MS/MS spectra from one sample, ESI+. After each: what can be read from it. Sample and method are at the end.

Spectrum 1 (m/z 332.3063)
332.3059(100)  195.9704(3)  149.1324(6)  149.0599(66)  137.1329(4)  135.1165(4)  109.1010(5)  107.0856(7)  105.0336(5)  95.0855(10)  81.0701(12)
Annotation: Fragments with one fitting formula: 149.1324 C11H17+, 137.1329 C10H17+, 135.1165 C10H15+, 109.1010 C8H13+, 107.0856 C8H11+, 95.0855 C7H11+, 81.0701 C6H9+. tR 5.1 min.

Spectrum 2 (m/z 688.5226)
503.3059(14)[C22H47O12+ (loss of C12H27N)]  177.1122(21)[C8H17O4+]  133.0860(74)[C6H13O3+]  89.0599(100)[C4H9O2+]  87.0440(8)[C4H7O2+]
Annotation: Ion C34H74NO12+, likely [M+NH4]+ of C34H70O12; structure open. tR 5.2 min.
Structure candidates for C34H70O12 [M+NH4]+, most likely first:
- CCCCCCCCCCCCOCCOCCOCCOCCOCCOCCOCCOCCOCCOCCOCCO 0.36
- CCCCCCCCCCC(C)OCCOCCOCCOCCOCCOCCOCCOCCOCCOCCOCCO (in silico) 0.04
- none of these 0.60

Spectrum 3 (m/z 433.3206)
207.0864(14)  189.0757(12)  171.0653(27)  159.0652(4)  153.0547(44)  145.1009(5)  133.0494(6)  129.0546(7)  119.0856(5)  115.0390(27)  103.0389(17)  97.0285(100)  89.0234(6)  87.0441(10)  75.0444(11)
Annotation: Fragments with one fitting formula: 153.0547 C8H9O3+, 129.0546 C6H9O3+, 115.0390 C5H7O3+, 103.0389 C4H7O3+, 97.0285 C5H5O2+, 89.0234 C3H5O3+, 87.0441 C4H7O2+, 75.0444 C3H7O2+. tR 5.2 min.

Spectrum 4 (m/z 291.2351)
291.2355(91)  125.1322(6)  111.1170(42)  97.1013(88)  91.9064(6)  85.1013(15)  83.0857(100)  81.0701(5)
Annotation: Fragments with one fitting formula: 85.1013 C6H13+, 83.0857 C6H11+, 81.0701 C6H9+. Formula candidates: C16H35O2S+, score 0.13. tR 5.3 min.

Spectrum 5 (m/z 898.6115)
634.6631(8)  496.3476(8)[C24H50NO9+]  291.2332(20)[C19H31O2+]  247.2061(26)[C17H27O+]  195.8295(8)  177.1113(12)  147.0805(9)[C10H11O+]  145.1019(7)[C11H13+]  133.0860(62)[C6H13O3+]  131.0701(8)[C6H11O3+]  121.0652(9)[C8H9O+]  103.1010(6)  89.0598(100)[C4H9O2+]  87.0442(28)[C4H7O2+]  85.1012(16)[C6H13+]
Annotation: [M+NH4]+ of C45H84O16; a weak lead is CCCCCCCCCc1ccc(OCCOCCOCCOCCOCCOCCOCCOCCOCCOCCOCCOCCOCCOCCOCCO)cc1 or something close to it. tR 5.3 min.
Structure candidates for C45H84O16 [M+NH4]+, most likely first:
- CCCCCCCCCc1ccc(OCCOCCOCCOCCOCCOCCOCCOCCOCCOCCOCCOCCOCCOCCOCCO)cc1 0.39
- CCC(C)CCC(CC)c1ccc(OCCOCCOCCOCCOCCOCCOCCOCCOCCOCCOCCOCCOCCOCCOCCO)cc1 0.04
- none of these 0.57

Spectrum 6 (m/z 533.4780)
479.4449(8)[C31H59O3+ (loss of 3 H2O)]  461.4355(34)[C31H57O2+ (loss of H8O4)]  443.4257(24)[C31H55O+ (loss of H10O5)]  327.2887(11)  309.2784(19)  291.2691(13)[C20H35O+]  177.1642(9)[C13H21+]  165.1642(11)[C12H21+]  163.1482(13)[C12H19+]  149.1328(17)[C11H17+]  137.1325(22)[C10H17+]  135.1169(39)[C10H15+]  123.1168(24)[C9H15+]  121.1013(48)[C9H13+]  109.1013(54)[C8H13+]  107.0856(20)[C8H11+]  97.1014(22)[C7H13+]  95.0856(100)[C7H11+]  93.0700(17)[C7H9+]  83.0857(25)[C6H11+]  81.0701(76)[C6H9+]  79.0547(9)[C6H7+]
Annotation: Ion C31H65O6+, likely [M+H]+ of C31H64O6; structure open. tR 5.4 min.

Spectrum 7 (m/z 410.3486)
393.3206(33)[C21H45O6+ (loss of NH3)]  243.2315(5)  239.1491(17)[C10H23O6+ (loss of C11H25N)]  177.1125(11)  157.1002(5)  151.0967(6)[C6H15O4+]  143.0020(4)  133.0862(47)  97.1015(5)[C7H13+]  93.0699(4)[C7H9+]  91.9049(6)  89.0599(100)  85.1013(19)[C6H13+]  81.0702(6)[C6H9+]
Annotation: [M+NH4]+ of C21H44O6; a weak lead is 2-[2-[2-[2-(2-undecoxyethoxy)ethoxy]ethoxy]ethoxy]ethanol, CCCCCCCCCCCOCCOCCOCCOCCOCCO or something close to it. tR 5.4 min.
Structure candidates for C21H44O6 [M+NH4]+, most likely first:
- 2-[2-[2-[2-(2-undecoxyethoxy)ethoxy]ethoxy]ethoxy]ethanol, CCCCCCCCCCCOCCOCCOCCOCCOCCO 0.65
- CC(C)CCCCCCCCOCCOCCOCCOCCOCCO 0.05
- none of these 0.30

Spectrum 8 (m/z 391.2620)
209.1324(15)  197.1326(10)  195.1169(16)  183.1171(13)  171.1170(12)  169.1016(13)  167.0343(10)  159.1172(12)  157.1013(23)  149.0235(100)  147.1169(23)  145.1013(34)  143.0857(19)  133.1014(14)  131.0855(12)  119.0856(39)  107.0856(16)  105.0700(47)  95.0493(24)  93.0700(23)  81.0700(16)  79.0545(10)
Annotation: Fragments with one fitting formula: 171.1170 C13H15+, 169.1016 C13H13+, 159.1172 C12H15+, 157.1013 C12H13+, 147.1169 C11H15+, 145.1013 C11H13+, 143.0857 C11H11+, 133.1014 C10H13+, 131.0855 C10H11+, 119.0856 C9H11+, 107.0856 C8H11+, 105.0700 C8H9+, 95.0493 C6H7O+, 93.0700 C7H9+, 81.0700 C6H9+, 79.0545 C6H7+. tR 5.4 min.

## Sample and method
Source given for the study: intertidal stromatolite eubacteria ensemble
Instrument: Q Exactive
Preparation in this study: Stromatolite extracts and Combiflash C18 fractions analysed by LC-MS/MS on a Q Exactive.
Sample metadata: setting: intertidal pool
Project: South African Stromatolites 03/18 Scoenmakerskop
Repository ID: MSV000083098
